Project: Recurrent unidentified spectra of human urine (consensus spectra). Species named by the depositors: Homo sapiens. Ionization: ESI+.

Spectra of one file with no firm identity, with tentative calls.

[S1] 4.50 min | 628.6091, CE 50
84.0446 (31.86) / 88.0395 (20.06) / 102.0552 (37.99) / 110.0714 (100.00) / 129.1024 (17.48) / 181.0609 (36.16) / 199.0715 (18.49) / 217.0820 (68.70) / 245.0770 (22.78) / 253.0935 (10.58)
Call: By mass alone: 129.1024 C6H13N2O+, 110.0714 C5H8N3+, 102.0552 C4H8NO2+, 88.0395 C3H6NO2+, 84.0446 C4H6NO+. Formula: undetermined. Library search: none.

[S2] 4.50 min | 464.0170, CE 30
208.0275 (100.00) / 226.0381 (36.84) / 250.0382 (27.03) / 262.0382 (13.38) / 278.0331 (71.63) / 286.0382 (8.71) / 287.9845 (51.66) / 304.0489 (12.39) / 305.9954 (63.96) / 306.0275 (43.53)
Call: Mass differences fit C6H8O6 to 287.9845. Tentative formulas, best first: C12H18NO14S2+, score 0.15. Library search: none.

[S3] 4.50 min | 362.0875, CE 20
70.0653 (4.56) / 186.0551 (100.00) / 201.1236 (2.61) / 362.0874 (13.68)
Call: Ion formula probably C17H16NO8+.
Annotated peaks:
  362.0874: precursor
  186.0551: C11H8NO2+
  70.0653: C4H8N+

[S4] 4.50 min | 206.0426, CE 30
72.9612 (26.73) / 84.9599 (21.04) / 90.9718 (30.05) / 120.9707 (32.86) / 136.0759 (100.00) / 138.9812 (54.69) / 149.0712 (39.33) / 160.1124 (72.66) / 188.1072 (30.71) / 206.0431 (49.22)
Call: Formula: undetermined. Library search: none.

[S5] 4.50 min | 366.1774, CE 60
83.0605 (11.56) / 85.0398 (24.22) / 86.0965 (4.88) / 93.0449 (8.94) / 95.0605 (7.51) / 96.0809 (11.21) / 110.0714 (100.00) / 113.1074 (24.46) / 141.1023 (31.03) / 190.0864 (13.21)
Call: Ion C16H24N5O5+, likely [M+H]+ of C16H23N5O5; structure open. Likely class: Carboxylic acids and derivatives. A better scan would help confirm this.
Annotated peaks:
  190.0864: C11H12NO2+
  141.1023: C7H13N2O+
  113.1074: C6H13N2+
  110.0714: C5H8N3+
  96.0809: C6H10N+
  95.0605: C5H7N2+
  93.0449: C5H5N2+
  86.0965: C5H12N+
  85.0398: C3H5N2O+
  83.0605: C4H7N2+

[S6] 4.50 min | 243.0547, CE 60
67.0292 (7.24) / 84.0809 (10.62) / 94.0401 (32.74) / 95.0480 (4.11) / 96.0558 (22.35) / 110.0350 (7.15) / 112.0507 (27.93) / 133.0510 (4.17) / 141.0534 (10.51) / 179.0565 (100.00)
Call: Ion formula probably C8H11N4O3S+.
Annotated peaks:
  179.0565: C7H7N4O2+ (loss of CH4OS)
  141.0534: C5H7N3O2+•
  133.0510: C6H5N4+
  112.0507: C4H6N3O+
  110.0350: C4H4N3O+
  96.0558: C4H6N3+
  94.0401: C4H4N3+
  84.0809: C5H10N+
  67.0292: C3H3N2+

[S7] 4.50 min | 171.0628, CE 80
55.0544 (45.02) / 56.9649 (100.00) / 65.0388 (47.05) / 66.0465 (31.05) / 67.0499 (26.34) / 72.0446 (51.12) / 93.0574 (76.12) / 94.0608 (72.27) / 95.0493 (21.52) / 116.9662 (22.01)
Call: By mass alone: 55.0544 C4H7+. Formula: undetermined. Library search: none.

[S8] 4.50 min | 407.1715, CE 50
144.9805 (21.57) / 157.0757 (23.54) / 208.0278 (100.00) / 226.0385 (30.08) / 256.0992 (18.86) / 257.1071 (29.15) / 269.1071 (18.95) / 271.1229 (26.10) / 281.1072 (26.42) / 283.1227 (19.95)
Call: Formula: undetermined. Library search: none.
